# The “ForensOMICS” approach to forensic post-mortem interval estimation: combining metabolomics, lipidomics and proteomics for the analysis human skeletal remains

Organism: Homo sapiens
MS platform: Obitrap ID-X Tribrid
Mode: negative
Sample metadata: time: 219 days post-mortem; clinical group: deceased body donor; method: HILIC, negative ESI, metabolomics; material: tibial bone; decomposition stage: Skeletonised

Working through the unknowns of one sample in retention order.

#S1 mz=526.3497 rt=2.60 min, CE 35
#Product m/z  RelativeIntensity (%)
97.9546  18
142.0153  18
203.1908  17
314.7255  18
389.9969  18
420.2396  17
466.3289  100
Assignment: Ion C25H53NO8P-, likely [M+HCOO]- of C24H52NO6P; structure open. Likely class: Glycerophospholipids. A better scan would help confirm this. (p = 0.92).
Fragment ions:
  466.3289 C23H49NO6P- (loss of C2H4O2)
  142.0153 C5H4NO4-

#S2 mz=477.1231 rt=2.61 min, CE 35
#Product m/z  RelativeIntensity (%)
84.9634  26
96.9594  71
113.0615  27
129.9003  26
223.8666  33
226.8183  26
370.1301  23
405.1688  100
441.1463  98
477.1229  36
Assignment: Neutral losses: HCl to 441.1463. The spectrum may be mixed.

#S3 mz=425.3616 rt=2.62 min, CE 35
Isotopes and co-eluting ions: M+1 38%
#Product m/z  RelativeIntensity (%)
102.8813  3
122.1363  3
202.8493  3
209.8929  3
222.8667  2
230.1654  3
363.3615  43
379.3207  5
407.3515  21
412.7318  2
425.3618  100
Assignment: Ion C26H49O4-, likely [M-H]- of C26H50O4; structure open. (p = 0.72).
Fragment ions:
  425.3618 precursor
  407.3515 C26H47O3- (loss of H2O)
  379.3207 C24H43O3- (loss of C2H6O)
  363.3615 C25H47O- (loss of CH2O3)
Structure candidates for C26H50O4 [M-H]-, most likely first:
  Hexacosanedioate, O=C(O)CCCCCCCCCCCCCCCCCCCCCCCCC(=O)O, p=7%
  other, p=93%

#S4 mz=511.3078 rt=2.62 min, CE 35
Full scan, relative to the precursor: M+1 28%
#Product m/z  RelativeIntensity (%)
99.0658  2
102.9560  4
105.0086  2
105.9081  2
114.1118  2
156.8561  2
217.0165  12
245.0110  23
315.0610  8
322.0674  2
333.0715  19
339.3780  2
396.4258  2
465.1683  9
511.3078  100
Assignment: Tentative composition C28H47O6S-. Another ion of the same compound would help confirm this.

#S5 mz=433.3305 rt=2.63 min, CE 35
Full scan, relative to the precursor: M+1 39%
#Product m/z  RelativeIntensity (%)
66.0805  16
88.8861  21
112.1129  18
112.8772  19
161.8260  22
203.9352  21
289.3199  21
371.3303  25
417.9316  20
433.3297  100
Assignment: Tentative composition C27H45O4-. A better scan would help confirm this. Some main peaks are unassigned, so the spectrum may be mixed.

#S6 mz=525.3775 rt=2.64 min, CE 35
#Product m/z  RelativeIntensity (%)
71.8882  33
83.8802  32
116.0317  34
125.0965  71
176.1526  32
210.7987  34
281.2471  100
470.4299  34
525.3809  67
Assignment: Composition C30H53O7-; not identified further. A better scan would help confirm this.

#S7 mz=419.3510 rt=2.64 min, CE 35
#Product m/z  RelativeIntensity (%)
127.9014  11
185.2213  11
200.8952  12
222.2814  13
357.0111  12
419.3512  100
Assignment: Composition C27H47O3-; not identified further. Possibly formed in the source. The spectrum may be mixed.

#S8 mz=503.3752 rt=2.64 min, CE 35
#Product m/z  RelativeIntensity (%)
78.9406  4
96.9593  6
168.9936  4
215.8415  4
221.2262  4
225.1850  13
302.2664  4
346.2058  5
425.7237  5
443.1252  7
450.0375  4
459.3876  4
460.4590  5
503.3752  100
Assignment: Tentative composition C31H51O5-. A better scan would help confirm this. The spectrum may be mixed.

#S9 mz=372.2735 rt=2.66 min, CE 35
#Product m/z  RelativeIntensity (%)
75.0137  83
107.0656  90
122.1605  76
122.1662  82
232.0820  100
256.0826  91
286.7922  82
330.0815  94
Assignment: Tentative composition C20H38NO5-. A better scan would help confirm this. Some main peaks are unassigned, so the spectrum may be mixed.

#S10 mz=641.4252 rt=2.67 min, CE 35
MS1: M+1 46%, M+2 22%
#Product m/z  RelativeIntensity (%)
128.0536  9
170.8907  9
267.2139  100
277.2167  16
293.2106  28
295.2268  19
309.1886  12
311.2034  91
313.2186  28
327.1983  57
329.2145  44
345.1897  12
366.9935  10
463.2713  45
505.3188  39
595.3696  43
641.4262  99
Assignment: Tentative composition C36H65O5S2-. (p = 0.71).
Fragment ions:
  641.4262 precursor
  329.2145 C18H33O3S-
  295.2268 C18H31O3-
  293.2106 C18H29O3-
  277.2167 C18H29O2-
  267.2139 C17H31S-

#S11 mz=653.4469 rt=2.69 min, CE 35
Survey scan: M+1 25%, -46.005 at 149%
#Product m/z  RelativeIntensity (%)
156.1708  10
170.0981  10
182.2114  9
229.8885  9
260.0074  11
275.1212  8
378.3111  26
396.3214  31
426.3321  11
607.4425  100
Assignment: Tentative formulas, best first: C34H61N4O8- (score 0.12, explains 79%). Neutral losses: CH2O2 to 607.4425.

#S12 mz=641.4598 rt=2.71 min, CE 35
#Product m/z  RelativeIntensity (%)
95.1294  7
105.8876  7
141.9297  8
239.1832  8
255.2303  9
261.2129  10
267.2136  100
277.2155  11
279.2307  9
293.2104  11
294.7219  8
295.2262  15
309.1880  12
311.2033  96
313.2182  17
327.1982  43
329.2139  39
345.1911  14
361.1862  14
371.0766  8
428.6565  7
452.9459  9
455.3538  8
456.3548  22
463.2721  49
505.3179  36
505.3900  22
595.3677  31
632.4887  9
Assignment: Composition C36H65O9-; not identified further. A better scan would help confirm this. (p = 0.95).
Fragment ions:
  505.3900 C31H53O5- (loss of C5H12O4)
  361.1862 C17H29O8-
  345.1911 C17H29O7-
  329.2139 C21H29O3-
  313.2182 C21H29O2-
  309.1880 C14H29O7-
  295.2262 C18H31O3-
  293.2104 C18H29O3-
  279.2307 C18H31O2-
  277.2155 C18H29O2-
  255.2303 C16H31O2-

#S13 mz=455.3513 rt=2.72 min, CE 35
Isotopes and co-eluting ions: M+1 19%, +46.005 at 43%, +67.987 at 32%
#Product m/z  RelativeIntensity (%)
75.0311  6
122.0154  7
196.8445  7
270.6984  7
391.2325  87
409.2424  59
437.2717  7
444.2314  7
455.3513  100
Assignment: Composition C30H47O3-; not identified further. A better scan would help confirm this. Some main peaks are unassigned, so the spectrum may be mixed.

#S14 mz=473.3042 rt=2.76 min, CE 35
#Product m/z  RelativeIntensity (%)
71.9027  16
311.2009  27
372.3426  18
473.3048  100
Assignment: Composition C32H41O3-; not identified further. A better scan would help confirm this. The spectrum may be mixed.

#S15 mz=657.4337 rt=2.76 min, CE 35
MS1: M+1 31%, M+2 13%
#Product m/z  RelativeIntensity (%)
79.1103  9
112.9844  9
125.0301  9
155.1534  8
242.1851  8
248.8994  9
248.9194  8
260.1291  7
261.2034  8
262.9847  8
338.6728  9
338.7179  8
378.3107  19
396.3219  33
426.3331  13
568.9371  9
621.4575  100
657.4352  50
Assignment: Tentative composition C37H62NaO8-. Another ion of the same compound would help confirm this.

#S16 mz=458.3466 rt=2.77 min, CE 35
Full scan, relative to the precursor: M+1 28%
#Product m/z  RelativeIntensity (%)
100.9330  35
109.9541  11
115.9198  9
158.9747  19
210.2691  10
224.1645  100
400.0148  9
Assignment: Tentative composition C25H48NO6-. A better scan would help confirm this. (p = 0.88).
Fragment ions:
  224.1645 C13H22NO2-
